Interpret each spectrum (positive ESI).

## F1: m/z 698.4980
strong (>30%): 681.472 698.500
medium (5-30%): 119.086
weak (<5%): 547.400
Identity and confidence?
Tentative composition C42H68NO7+. (p = 0.58). RT 364 s.
Chance of each structure for C42H64O7 [M+NH4]+: CCCCCCCCCCCCCCCCCC(=O)OCC(O)C1OC(c2ccc(C)c(C)c2)OC2COC(c3ccc(C)c(C)c3)OC21: 14% | none of these: 86%
Annotated peaks: 698.500 C42H68NO7+ precursor | 681.472 C42H65O7+ | 547.400 C33H55O6+ | 119.086 C9H11+

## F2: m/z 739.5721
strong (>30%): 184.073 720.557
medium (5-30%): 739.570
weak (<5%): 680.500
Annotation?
A weak lead: SM 35:1;O2, C40H81N2O6P, [M+Na]+. (p = 0.66). RT 369 s.
Annotated peaks: 739.570 C40H81N2NaO6P+ precursor | 680.500 C37H72NNaO6P+

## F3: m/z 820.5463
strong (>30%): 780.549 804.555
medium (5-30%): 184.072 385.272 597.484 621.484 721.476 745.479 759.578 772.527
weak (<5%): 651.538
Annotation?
Tentative composition C46H79NO9P+. (p = 0.65). RT 370 s.
Annotated peaks: 772.527 C45H75NO7P+ | 745.479 C43H70O8P+ | 721.476 C41H70O8P+ | 184.072 C5H15NO4P+

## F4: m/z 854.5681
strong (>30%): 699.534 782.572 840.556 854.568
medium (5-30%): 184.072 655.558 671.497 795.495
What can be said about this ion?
Likely the lipid PC 40:7 (C48H82NO8P, [M+Na]+). Another ion of the same compound would help confirm this. (p = 0.86). RT 370 s.
Annotated peaks: 854.568 C48H82NNaO8P+ precursor | 795.495 C45H73NaO8P+ | 782.572 C44H81NO8P+

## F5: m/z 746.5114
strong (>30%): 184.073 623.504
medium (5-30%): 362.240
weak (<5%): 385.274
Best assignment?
Tentative composition C43H73NO7P+. (p = 0.78). RT 374 s.
Annotated peaks: 623.504 C41H67O4+ | 385.274 C25H37O3+ | 184.073 C5H15NO4P+

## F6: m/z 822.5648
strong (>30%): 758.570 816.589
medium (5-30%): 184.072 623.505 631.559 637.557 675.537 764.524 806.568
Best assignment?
Tentative composition C46H81NO9P+. The call may need more than this one scan. RT 375 s.

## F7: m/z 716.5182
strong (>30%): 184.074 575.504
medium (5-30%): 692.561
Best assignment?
Tentative composition C39H75NO8P+. (p = 0.82). RT 377 s.
Annotated peaks: 575.504 C37H67O4+ | 184.074 C5H15NO4P+

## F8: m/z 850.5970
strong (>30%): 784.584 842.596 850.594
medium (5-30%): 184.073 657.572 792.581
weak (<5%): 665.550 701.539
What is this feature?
A weak lead: PC 40:6;O, C48H84NO9P, [M+H]+. (p = 0.56). RT 380 s.
Annotated peaks: 850.594 C48H85NO9P+ precursor | 784.584 C44H83NO8P+ | 184.073 C5H15NO4P+

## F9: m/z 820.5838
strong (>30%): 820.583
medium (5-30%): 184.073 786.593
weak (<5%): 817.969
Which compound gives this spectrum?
Tentative composition C47H83NO8P+. RT 383 s.
Annotated peaks: 820.583 C47H83NO8P+ precursor | 184.073 C5H15NO4P+

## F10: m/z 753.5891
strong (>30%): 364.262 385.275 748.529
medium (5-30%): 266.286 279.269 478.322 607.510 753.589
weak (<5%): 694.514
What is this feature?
A weak lead: SM 36:1;O2, C41H83N2O6P, [M+Na]+. (p = 0.65). RT 387 s.
Annotated peaks: 753.589 C41H83N2NaO6P+ precursor | 694.514 C38H74NNaO6P+ | 279.269 C19H35O+ | 266.286 C18H36N+

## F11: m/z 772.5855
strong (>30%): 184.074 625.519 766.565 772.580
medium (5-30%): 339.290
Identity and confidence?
C43H83NO8P+; most likely C43H82NO8P as [M+H]+. No structure assigned. (p = 0.88). RT 387 s.
Annotated peaks: 772.580 C43H83NO8P+ precursor | 339.290 C21H39O3+ | 184.074 C5H15NO4P+

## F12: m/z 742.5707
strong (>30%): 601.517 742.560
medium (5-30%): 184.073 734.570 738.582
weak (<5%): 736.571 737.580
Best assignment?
Tentative composition C42H81NO7P+. (p = 0.66). RT 390 s.
Annotated peaks: 601.517 C39H69O4+ | 184.073 C5H15NO4P+

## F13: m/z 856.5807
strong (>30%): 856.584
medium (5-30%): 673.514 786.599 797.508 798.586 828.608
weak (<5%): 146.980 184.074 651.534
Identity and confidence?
C48H84NNaO8P+; most likely C48H84NO8P as [M+Na]+. No structure assigned. RT 404 s.

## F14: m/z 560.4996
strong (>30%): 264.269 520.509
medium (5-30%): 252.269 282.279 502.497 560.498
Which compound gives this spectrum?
Likely the lipid Cer 34:1;O2 (C34H67NO3, [M+Na]+). (p = 0.74). RT 407 s.
Annotated peaks: 560.498 C34H67NNaO3+ precursor | 520.509 C34H66NO2+ | 282.279 C18H36NO+ | 264.269 C18H34N+ | 252.269 C17H34N+

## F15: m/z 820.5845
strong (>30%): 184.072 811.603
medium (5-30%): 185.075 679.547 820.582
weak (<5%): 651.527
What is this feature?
Tentative composition C47H83NO8P+. Much of the strong signal is not assigned to this ion. RT 408 s.

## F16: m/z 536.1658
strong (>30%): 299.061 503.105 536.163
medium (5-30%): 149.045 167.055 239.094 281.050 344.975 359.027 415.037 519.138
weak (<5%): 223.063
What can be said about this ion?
Reads as siloxane background ion. (p = 0.95). RT 412 s.

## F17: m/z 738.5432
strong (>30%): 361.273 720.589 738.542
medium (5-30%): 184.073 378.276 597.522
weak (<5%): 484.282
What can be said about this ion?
Composition C42H77NO7P+; not identified further. Likely class: Glycerophospholipids. This scan alone may not settle the call. (p = 0.90). RT 413 s.
Annotated peaks: 738.542 C42H77NO7P+ precursor | 597.522 C40H69O3+ | 484.282 C25H43NO6P+ | 378.276 C19H41NO4P+ | 361.273 C23H37O3+ | 184.073 C5H15NO4P+

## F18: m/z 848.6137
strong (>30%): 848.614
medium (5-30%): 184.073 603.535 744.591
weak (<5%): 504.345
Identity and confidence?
Tentative composition C49H87NO8P+. This scan alone may not settle the call. (p = 0.63). RT 413 s.
Annotated peaks: 848.614 C49H87NO8P+ precursor | 603.535 C39H71O4+ | 504.345 C26H51NO6P+ | 184.073 C5H15NO4P+

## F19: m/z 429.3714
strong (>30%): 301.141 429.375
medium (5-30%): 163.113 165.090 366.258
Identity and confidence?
Composition C29H49O2+; not identified further. This scan alone may not settle the call. Much of the strong signal is not assigned to this ion. RT 415 s.

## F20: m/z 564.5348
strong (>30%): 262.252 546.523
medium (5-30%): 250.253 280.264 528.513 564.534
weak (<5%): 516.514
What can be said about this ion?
A weak lead: Cer 36:2;O2, C36H69NO3, [M+H]+. (p = 0.58). RT 415 s.
Annotated peaks: 564.534 C36H70NO3+ precursor | 546.523 C36H68NO2+ | 528.513 C36H66NO+ | 516.514 C35H66NO+ | 280.264 C18H34NO+ | 262.252 C18H32N+ | 250.253 C17H32N+

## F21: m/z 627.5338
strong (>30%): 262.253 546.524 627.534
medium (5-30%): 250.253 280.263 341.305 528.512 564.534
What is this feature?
Tentative composition C41H71O4+. The call may need more than this one scan. Much of the strong signal is not assigned to this ion. RT 415 s.

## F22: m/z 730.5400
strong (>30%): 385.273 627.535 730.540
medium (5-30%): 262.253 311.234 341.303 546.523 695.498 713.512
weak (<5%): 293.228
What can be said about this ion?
Composition C47H72NO5+; not identified further. This scan alone may not settle the call. (p = 0.93). RT 415 s.
Annotated peaks: 730.540 C47H72NO5+ precursor | 713.512 C47H69O5+ | 695.498 C47H67O4+ | 385.273 C25H37O3+ | 341.303 C21H41O3+ | 293.228 C22H29+ | 262.253 C18H32N+

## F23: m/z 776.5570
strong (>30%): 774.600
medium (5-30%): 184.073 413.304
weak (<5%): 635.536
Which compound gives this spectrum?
Composition C45H79NO7P+; not identified further. This scan alone may not settle the call. Much of the strong signal is not assigned to this ion. RT 416 s.

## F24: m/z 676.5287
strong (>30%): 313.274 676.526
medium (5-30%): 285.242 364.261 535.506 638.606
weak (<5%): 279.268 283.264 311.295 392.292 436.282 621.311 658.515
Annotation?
A weak lead: PE O-32:1, C37H74NO7P, [M+H]+. (p = 0.60). RT 420 s.
Annotated peaks: 676.526 C37H75NO7P+ precursor | 658.515 C37H73NO6P+ | 535.506 C35H67O3+ | 436.282 C21H43NO6P+ | 392.292 C20H43NO4P+ | 364.261 C18H39NO4P+ | 313.274 C19H37O3+ | 311.295 C20H39O2+ | 285.242 C17H33O3+ | 283.264 C18H35O2+ | 279.268 C19H35O+

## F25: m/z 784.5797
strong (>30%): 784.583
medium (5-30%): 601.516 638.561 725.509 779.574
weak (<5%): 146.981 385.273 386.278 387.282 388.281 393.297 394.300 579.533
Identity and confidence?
Tentative composition C42H84NNaO8P+. (p = 0.82). RT 426 s.
Annotated peaks: 784.583 C42H84NNaO8P+ precursor | 725.509 C39H75NaO8P+ | 386.278 C19H42NNaO3P+ | 146.981 C2H5NaO4P+

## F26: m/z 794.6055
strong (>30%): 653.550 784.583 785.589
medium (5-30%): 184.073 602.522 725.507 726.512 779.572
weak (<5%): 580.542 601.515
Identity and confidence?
Tentative composition C46H85NO7P+. RT 426 s.

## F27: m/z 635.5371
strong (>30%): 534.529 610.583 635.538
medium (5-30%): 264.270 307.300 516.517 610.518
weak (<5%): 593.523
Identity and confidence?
Reads as inorganic or metal-containing ion. (p = 0.80). RT 428 s.

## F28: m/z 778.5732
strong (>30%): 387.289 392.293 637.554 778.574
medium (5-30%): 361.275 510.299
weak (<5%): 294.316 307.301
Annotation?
A weak lead: PE O-40:6, C45H80NO7P, [M+H]+. (p = 0.55). RT 433 s.
Annotated peaks: 778.574 C45H81NO7P+ precursor | 637.554 C43H73O3+ | 510.299 C27H45NO6P+ | 387.289 C25H39O3+ | 361.275 C23H37O3+ | 307.301 C21H39O+ | 294.316 C20H40N+

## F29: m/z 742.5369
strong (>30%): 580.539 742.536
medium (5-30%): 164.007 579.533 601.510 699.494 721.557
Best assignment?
Likely the lipid PE 34:0 (C39H78NO8P, [M+Na]+). Another ion of the same compound would help confirm this. (p = 0.86). RT 436 s.
Annotated peaks: 742.536 C39H78NNaO8P+ precursor | 699.494 C37H73NaO8P+

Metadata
Method: QTOF positive mode
Run type: pooled QC
Study: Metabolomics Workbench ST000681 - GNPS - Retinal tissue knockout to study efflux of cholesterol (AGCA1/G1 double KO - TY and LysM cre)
Tags: Metabolomics Workbench, ST000681, MS analysis
